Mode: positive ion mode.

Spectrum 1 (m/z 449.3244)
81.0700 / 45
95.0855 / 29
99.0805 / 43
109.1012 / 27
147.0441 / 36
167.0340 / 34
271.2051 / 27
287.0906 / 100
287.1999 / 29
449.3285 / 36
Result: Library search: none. Formula: undetermined. Low-mass fragments fit 109.1012 C8H13+, 95.0855 C7H11+, 81.0700 C6H9+. RT 3.4 min.

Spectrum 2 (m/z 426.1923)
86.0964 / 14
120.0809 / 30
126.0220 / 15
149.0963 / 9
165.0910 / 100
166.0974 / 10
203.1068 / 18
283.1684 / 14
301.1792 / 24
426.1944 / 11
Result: Ion formula probably C21H32NO6S+. Confidence 0.72. RT 3.4 min.
Assigned peaks: 86.0964 C5H12N+; 120.0809 C8H10N+; 126.0220 C2H8NO3S+; 149.0963 C10H13O+; 165.0910 C10H13O2+; 203.1068 C13H15O2+; 283.1684 C19H23O2+; 301.1792 C19H25O3+; 426.1944 C21H32NO6S+ (precursor)

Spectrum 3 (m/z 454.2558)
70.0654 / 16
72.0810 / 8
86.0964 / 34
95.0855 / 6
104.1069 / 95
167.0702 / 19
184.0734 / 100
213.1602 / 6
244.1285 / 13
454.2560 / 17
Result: C20H41NO8P+; most likely C20H40NO8P as [M+H]+. No structure assigned. Likely class: Glycerophospholipids. Confidence 0.90. RT 3.4 min.
Assigned peaks: 70.0654 C4H8N+; 72.0810 C4H10N+; 86.0964 C5H12N+; 95.0855 C7H11+; 104.1069 C5H14NO+; 167.0702 C9H11O3+; 184.0734 C5H15NO4P+; 454.2560 C20H41NO8P+ (precursor)

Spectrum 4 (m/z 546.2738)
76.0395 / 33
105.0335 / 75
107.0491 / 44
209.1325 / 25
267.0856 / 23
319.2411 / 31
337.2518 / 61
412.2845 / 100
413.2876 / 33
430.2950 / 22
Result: [M+H]+ of C26H43NO9S; a weak lead is CC(CCC(=O)NCC(=O)O)C1CCC2C3C(O)CC4CC(OS(=O)(=O)O)CCC4(C)C3CC(O)C12C or something close to it. Likely class: Steroids and steroid derivatives. Confidence 0.51. RT 3.5 min.
Assigned peaks: 76.0395 C2H6NO2+; 105.0335 C7H5O+; 107.0491 C7H7O+; 209.1325 C16H17+; 319.2411 C24H31+; 337.2518 C24H33O+; 412.2845 C23H40O6+•
Possible structures for C26H43NO9S [M+H]+ (probability): CC(CCC(=O)NCC(=O)O)C1CCC2C3C(O)CC4CC(OS(=O)(=O)O)CCC4(C)C3CC(O)C12C, p=16%; CC(CCC(=O)NCC(=O)O)C1CCC2C3C(OS(=O)(=O)O)CC4CC(O)CCC4(C)C3CC(O)C12C, p=9%; not listed, p=75%

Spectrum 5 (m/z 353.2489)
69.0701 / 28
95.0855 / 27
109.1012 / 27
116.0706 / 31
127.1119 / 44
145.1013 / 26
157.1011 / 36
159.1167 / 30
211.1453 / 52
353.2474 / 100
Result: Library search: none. Formula: undetermined. Low-mass fragments fit 159.1167 C12H15+, 157.1011 C12H13+, 145.1013 C11H13+, 116.0706 C5H10NO2+, 109.1012 C8H13+, 95.0855 C7H11+, 69.0701 C5H9+. RT 3.4 min.

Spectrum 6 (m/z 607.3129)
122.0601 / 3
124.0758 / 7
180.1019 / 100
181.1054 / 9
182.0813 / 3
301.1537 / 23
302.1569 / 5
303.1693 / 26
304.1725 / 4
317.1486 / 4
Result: Ion formula probably C33H43N4O7+. Confidence 0.89. RT 3.6 min.
Assigned peaks: 124.0758 C7H10NO+; 180.1019 C10H14NO2+; 301.1537 C17H21N2O3+; 303.1693 C17H23N2O3+; 317.1486 C17H21N2O4+

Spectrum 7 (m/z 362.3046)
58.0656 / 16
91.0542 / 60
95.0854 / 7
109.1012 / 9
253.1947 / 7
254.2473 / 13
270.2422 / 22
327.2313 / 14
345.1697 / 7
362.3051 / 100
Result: [M]+ of C23H40NO2; a weak lead is C[N+](C)(CCCCCCCCCCCCCC(=O)O)Cc1ccccc1 or something close to it. Confidence 0.52. RT 3.5 min.
Assigned peaks: 58.0656 C3H8N+; 91.0542 C7H7+; 95.0854 C7H11+; 109.1012 C8H13+; 254.2473 C16H32NO+; 270.2422 C16H32NO2+; 362.3051 C23H40NO2+ (precursor)
Possible structures for C23H40NO2 [M]+ (probability): C[N+](C)(CCCCCCCCCCCCCC(=O)O)Cc1ccccc1, p=43%; not listed, p=57%

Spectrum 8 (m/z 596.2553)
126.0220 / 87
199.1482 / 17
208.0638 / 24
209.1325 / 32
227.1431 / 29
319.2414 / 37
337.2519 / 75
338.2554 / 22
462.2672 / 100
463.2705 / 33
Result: [M+H]+ of C26H45NO10S2; a weak lead is 3-Sulfocholyltaurine, CC(CCC(=O)NCCS(=O)(=O)O)C1CCC2C3C(O)CC4CC(OS(=O)(=O)O)CCC4(C)C3CC(O)C12C or something close to it. Confidence 0.52. RT 3.6 min.
Assigned peaks: 126.0220 C2H8NO3S+; 199.1482 C15H19+; 208.0638 C7H14NO4S+; 209.1325 C16H17+; 227.1431 C16H19O+; 319.2414 C24H31+; 337.2519 C24H33O+; 462.2672 C22H40NO9+
Possible structures for C26H45NO10S2 [M+H]+ (probability): 3-Sulfocholyltaurine, CC(CCC(=O)NCCS(=O)(=O)O)C1CCC2C3C(O)CC4CC(OS(=O)(=O)O)CCC4(C)C3CC(O)C12C, p=40%; CC(CCC(=O)NCCS(=O)(=O)O)C1CCC2C3C(OS(=O)(=O)O)CC4CC(O)CCC4(C)C3CC(O)C12C, p=13%; CC(CCC(=O)NCCS(=O)(=O)O)C1CCC2C3C(OS(=O)(=O)O)C(O)C4CC(O)CCC4(C)C3CCC12C, p=6%; not listed, p=41%

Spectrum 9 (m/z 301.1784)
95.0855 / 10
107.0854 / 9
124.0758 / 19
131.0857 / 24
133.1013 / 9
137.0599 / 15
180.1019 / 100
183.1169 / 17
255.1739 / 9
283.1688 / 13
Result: The ion is C19H25O3+. Some main peaks are unassigned, so the spectrum may be mixed. RT 3.3 min.

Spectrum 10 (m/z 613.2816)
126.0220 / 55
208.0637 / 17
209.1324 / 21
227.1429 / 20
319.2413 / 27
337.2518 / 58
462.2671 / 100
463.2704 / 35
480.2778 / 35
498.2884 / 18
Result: [M+NH4]+ of C26H45NO10S2; a weak lead is 3-Sulfocholyltaurine, CC(CCC(=O)NCCS(=O)(=O)O)C1CCC2C3C(O)CC4CC(OS(=O)(=O)O)CCC4(C)C3CC(O)C12C or something close to it. Likely class: Steroids and steroid derivatives. Confidence 0.52. RT 3.2 min.
Assigned peaks: 126.0220 C2H8NO3S+; 208.0637 C7H14NO4S+; 227.1429 C16H19O+; 462.2671 C22H40NO9+; 480.2778 C22H42NO10+
Possible structures for C26H45NO10S2 [M+NH4]+ (probability): 3-Sulfocholyltaurine, CC(CCC(=O)NCCS(=O)(=O)O)C1CCC2C3C(O)CC4CC(OS(=O)(=O)O)CCC4(C)C3CC(O)C12C, p=28%; CC(CCC(=O)NCCS(=O)(=O)O)C1CCC2C3C(OS(=O)(=O)O)CC4CC(O)CCC4(C)C3CC(O)C12C, p=14%; CC(CCC(=O)NCCS(=O)(=O)O)C1CCC2C3C(O)CC4CC(O)CCC4(C)C3CC(OS(=O)(=O)O)C12C (in silico), p=3%; not listed, p=55%

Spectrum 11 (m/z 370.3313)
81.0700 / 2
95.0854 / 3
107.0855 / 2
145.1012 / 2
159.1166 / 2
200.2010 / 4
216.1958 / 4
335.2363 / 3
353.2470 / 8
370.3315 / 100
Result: The ion is C22H44NO3+. This scan alone may not settle the call. Confidence 0.93. RT 3.4 min.
Assigned peaks: 81.0700 C6H9+; 95.0854 C7H11+; 107.0855 C8H11+; 145.1012 C11H13+; 159.1166 C12H15+; 200.2010 C12H26NO+; 216.1958 C12H26NO2+; 370.3315 C22H44NO3+ (precursor)

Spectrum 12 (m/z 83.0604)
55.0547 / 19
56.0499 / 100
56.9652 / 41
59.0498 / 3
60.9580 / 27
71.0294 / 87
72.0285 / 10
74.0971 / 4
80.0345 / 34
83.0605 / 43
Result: The ion is C4H7N2+. This scan alone may not settle the call. Some main peaks are unassigned, so the spectrum may be mixed. RT 3.4 min.

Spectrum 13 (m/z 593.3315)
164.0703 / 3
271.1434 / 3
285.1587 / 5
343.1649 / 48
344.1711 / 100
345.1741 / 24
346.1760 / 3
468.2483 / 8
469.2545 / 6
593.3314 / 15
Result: C33H45N4O6+; most likely C33H44N4O6 as [M+H]+. No structure assigned. Confidence 0.74. RT 3.3 min.
Assigned peaks: 285.1587 C17H21N2O2+; 343.1649 C19H23N2O4+; 468.2483 C26H34N3O5+; 593.3314 C33H45N4O6+ (precursor)
Possible structures for C33H44N4O6 [M+H]+ (probability): CCC1=C(C)C(Cc2[nH]c(C=C3N=C(CC4NC(=O)C(C)C4CC)C(C)=C3CCC(=O)O)c(CCC(=O)O)c2C)NC1=O (in silico), p=16%; not listed, p=84%

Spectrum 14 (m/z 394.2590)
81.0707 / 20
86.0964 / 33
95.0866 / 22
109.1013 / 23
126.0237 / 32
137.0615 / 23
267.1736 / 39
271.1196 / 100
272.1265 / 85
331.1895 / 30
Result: Ion formula probably C22H36NO5+. Some main peaks are unassigned, so the spectrum may be mixed. RT 3.3 min.

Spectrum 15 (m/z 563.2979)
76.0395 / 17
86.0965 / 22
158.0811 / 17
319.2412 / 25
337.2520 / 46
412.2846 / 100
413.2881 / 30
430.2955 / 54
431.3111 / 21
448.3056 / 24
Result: [M+NH4]+ of C26H43NO9S; a weak lead is CC(CCC(=O)NCC(=O)O)C1CCC2C3C(O)CC4CC(OS(=O)(=O)O)CCC4(C)C3CC(O)C12C or something close to it. Confidence 0.52. RT 3.5 min.
Assigned peaks: 76.0395 C2H6NO2+; 86.0965 C5H12N+; 158.0811 C7H12NO3+; 412.2846 C23H40O6+•; 431.3111 C22H43N2O6+
Possible structures for C26H43NO9S [M+NH4]+ (probability): CC(CCC(=O)NCC(=O)O)C1CCC2C3C(O)CC4CC(OS(=O)(=O)O)CCC4(C)C3CC(O)C12C, p=27%; CC(CCC(=O)NCC(=O)O)C1CCC2C3C(OS(=O)(=O)O)CC4CC(O)CCC4(C)C3CC(O)C12C, p=8%; not listed, p=65%

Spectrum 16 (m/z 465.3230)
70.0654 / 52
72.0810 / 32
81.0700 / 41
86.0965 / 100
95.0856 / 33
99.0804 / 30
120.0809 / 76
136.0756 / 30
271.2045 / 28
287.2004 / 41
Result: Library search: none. Formula: undetermined. Low-mass fragments fit 120.0809 C8H10N+, 95.0856 C7H11+, 86.0965 C5H12N+, 81.0700 C6H9+, 72.0810 C4H10N+, 70.0654 C4H8N+. RT 3.3 min.

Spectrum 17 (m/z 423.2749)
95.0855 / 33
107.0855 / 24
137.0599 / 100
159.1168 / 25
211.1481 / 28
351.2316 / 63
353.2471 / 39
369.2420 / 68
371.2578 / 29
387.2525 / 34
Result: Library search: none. Formula: undetermined. Neutral losses: 2 H2O to 387.2525, 3 H2O to 369.2420. Low-mass fragments fit 159.1168 C12H15+, 107.0855 C8H11+, 95.0855 C7H11+. RT 3.4 min.

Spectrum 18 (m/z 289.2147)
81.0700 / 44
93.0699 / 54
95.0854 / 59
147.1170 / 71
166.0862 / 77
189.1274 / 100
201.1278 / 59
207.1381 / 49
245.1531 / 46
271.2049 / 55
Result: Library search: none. Formula: undetermined. Neutral losses: H2O to 271.2049. Low-mass fragments fit 147.1170 C11H15+, 95.0854 C7H11+, 93.0699 C7H9+, 81.0700 C6H9+. RT 3.4 min.

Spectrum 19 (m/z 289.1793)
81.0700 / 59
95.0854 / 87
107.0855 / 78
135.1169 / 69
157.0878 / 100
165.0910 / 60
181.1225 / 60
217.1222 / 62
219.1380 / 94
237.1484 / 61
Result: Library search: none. Formula: undetermined. Low-mass fragments fit 135.1169 C10H15+, 107.0855 C8H11+, 95.0854 C7H11+, 81.0700 C6H9+. RT 3.6 min.

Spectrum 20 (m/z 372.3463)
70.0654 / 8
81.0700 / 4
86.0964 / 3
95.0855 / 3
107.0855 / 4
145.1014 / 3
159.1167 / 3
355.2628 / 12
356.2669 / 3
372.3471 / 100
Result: Ion formula probably C22H46NO3+. This scan alone may not settle the call. RT 3.3 min.

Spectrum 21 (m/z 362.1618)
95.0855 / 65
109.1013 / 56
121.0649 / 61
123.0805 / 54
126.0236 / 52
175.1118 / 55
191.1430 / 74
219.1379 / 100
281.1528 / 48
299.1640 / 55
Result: Ion formula probably C16H28NO6S+. Another ion of the same compound would help confirm this. Confidence 0.80. RT 3.2 min.
Assigned peaks: 95.0855 C7H11+; 109.1013 C8H13+; 121.0649 C8H9O+; 123.0805 C8H11O+; 175.1118 C12H15O+; 191.1430 C13H19O+; 219.1379 C14H19O2+

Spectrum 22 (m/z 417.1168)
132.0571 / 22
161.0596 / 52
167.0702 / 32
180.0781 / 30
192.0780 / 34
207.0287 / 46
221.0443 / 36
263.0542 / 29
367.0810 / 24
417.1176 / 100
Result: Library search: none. Formula: undetermined. RT 3.3 min.

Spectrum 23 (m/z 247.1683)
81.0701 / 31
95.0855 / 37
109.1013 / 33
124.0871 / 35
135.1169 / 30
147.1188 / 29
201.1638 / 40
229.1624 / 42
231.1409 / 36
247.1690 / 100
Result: The ion is C16H23O2+. Confidence 1.00. RT 3.6 min.
Assigned peaks: 81.0701 C6H9+; 95.0855 C7H11+; 109.1013 C8H13+; 135.1169 C10H15+; 201.1638 C15H21+; 247.1690 C16H23O2+ (precursor)

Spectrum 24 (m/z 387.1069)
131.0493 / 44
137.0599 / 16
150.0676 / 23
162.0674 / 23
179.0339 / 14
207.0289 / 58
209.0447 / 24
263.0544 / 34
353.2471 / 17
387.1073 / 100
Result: Likely Cleomiscosin A, COc1cc(C2Oc3c(OC)cc4ccc(=O)oc4c3OC2CO)ccc1O or a close isomer (C20H18O8, [M+H]+). Confidence 0.88. RT 3.4 min.
Assigned peaks: 131.0493 C9H7O+; 137.0599 C8H9O2+; 150.0676 C9H10O2+•; 162.0674 C10H10O2+•; 179.0339 C9H7O4+; 207.0289 C10H7O5+; 209.0447 C10H9O5+; 263.0544 C13H11O6+; 387.1073 C20H19O8+ (precursor)
Possible structures for C20H18O8 [M+H]+ (probability): Cleomiscosin B, COc1cc(C2Oc3c(c(OC)cc4ccc(=O)oc34)OC2CO)ccc1O, p=18%; Cleomiscosin A, COc1cc(C2Oc3c(OC)cc4ccc(=O)oc4c3OC2CO)ccc1O, p=18%; not listed, p=64%

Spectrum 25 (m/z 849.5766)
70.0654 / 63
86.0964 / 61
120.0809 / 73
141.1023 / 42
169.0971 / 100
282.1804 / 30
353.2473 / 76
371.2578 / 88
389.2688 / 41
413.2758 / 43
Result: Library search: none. Formula: undetermined. Low-mass fragments fit 120.0809 C8H10N+, 86.0964 C5H12N+, 70.0654 C4H8N+. RT 3.5 min.

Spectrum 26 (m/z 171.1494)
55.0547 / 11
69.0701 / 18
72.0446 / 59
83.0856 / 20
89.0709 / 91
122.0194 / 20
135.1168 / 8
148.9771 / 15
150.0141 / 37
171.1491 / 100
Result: Tentatively 3-Cyclohexyl-1,1-dimethylurea, CN(C)C(=O)NC1CCCCC1 (C9H18N2O, [M+H]+). Confidence 0.61. RT 3.5 min.
Assigned peaks: 55.0547 C4H7+; 69.0701 C5H9+; 72.0446 C3H6NO+; 83.0856 C6H11+; 89.0709 C3H9N2O+; 171.1491 C9H19N2O+ (precursor)
Possible structures for C9H18N2O [M+H]+ (probability): 3-Cyclohexyl-1,1-dimethylurea, CN(C)C(=O)NC1CCCCC1, p=61%; not listed, p=39%

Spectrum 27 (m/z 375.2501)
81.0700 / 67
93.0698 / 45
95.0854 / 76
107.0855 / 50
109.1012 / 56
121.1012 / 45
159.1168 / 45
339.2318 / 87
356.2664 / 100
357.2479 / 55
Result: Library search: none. Formula: undetermined. Low-mass fragments fit 159.1168 C12H15+, 121.1012 C9H13+, 109.1012 C8H13+, 107.0855 C8H11+, 95.0854 C7H11+, 93.0698 C7H9+, 81.0700 C6H9+. RT 3.3 min.

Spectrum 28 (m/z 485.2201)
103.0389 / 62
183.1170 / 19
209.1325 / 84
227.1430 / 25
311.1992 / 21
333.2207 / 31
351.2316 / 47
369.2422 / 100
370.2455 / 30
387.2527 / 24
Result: C24H37O8S+; most likely C24H36O8S as [M+H]+. No structure assigned. Confidence 0.87. RT 3.5 min.
Assigned peaks: 103.0389 C4H7O3+; 183.1170 C14H15+; 209.1325 C16H17+; 227.1430 C16H19O+; 311.1992 C21H27O2+; 387.2527 C24H35O4+

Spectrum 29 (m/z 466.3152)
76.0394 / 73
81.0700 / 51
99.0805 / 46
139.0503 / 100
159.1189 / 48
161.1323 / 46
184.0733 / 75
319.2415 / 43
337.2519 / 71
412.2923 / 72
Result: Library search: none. Formula: undetermined. Low-mass fragments fit 161.1323 C12H17+, 81.0700 C6H9+, 76.0394 C2H6NO2+. RT 3.5 min.

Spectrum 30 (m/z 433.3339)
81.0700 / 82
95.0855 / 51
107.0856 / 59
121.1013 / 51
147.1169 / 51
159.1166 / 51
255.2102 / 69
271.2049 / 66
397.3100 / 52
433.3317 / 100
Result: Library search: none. Formula: undetermined. Low-mass fragments fit 159.1166 C12H15+, 147.1169 C11H15+, 121.1013 C9H13+, 107.0856 C8H11+, 95.0855 C7H11+, 81.0700 C6H9+. RT 3.6 min.

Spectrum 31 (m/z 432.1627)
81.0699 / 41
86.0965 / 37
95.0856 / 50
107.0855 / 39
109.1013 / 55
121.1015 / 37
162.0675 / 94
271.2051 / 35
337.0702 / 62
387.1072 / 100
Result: Ion formula probably C22H26NO8+. This scan alone may not settle the call. Confidence 0.87. RT 3.5 min.
Assigned peaks: 81.0699 C6H9+; 95.0856 C7H11+; 107.0855 C8H11+; 109.1013 C8H13+; 121.1015 C9H13+; 162.0675 C10H10O2+•; 337.0702 C19H13O6+; 387.1072 C20H19O8+

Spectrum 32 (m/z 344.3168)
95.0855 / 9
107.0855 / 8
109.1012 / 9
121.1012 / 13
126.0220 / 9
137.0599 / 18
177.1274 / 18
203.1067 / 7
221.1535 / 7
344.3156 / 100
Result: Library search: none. Candidate ion formulas, none certain: C20H42NO3+ 0.23. Low-mass fragments fit 121.1012 C9H13+, 109.1012 C8H13+, 107.0855 C8H11+, 95.0855 C7H11+. RT 3.3 min.

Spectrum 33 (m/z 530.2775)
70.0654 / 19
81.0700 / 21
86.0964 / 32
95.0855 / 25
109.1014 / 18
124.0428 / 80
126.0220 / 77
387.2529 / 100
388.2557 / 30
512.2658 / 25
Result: Ion formula probably C26H44NO8S+. Confidence 0.88. RT 3.5 min.
Assigned peaks: 70.0654 C4H8N+; 81.0700 C6H9+; 86.0964 C5H12N+; 95.0855 C7H11+; 109.1014 C8H13+; 124.0428 C3H10NO2S+; 126.0220 C2H8NO3S+; 387.2529 C24H35O4+; 512.2658 C26H42NO7S+

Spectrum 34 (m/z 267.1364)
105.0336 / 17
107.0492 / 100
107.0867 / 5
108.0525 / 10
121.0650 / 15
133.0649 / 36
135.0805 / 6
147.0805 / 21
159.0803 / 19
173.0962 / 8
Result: C18H19O2+; most likely C18H18O2 as [M+H]+. No structure assigned. Confidence 0.75. RT 3.3 min.
Assigned peaks: 105.0336 C7H5O+; 107.0492 C7H7O+; 107.0867 C8H11+; 121.0650 C8H9O+; 133.0649 C9H9O+; 135.0805 C9H11O+; 147.0805 C10H11O+; 159.0803 C11H11O+; 173.0962 C12H13O+
Possible structures for C18H18O2 [M+H]+ (probability): 4b,5,6,10b,11,12-hexahydrochrysene-2,8-diol, Oc1ccc2c(c1)CCC1c3ccc(O)cc3CCC21, p=8%; Oc1ccc2c(c1)CCC1(C2)Cc2ccc(O)cc2C1, p=5%; Oc1ccc2c(c1)CC1(CC2)Cc2ccc(O)cc2C1, p=4%; not listed, p=83%

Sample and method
Organism or sample type: Mus musculus
Mass spectrometer: Q-Exactive
Preparation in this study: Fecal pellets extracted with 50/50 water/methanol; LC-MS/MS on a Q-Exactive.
Cage: 11
Genotype: LDLR knockout
Dose: 4 weeks
Time: collection 4
Treatment: room air control
Latitude and longitude as deposited: 32.84 N, 117.26 W
Medium: high-fat diet
Material: feces
Setting: On counter
Extract: 50/50 water/methanol
Project: Mouse Fecal Metabolites
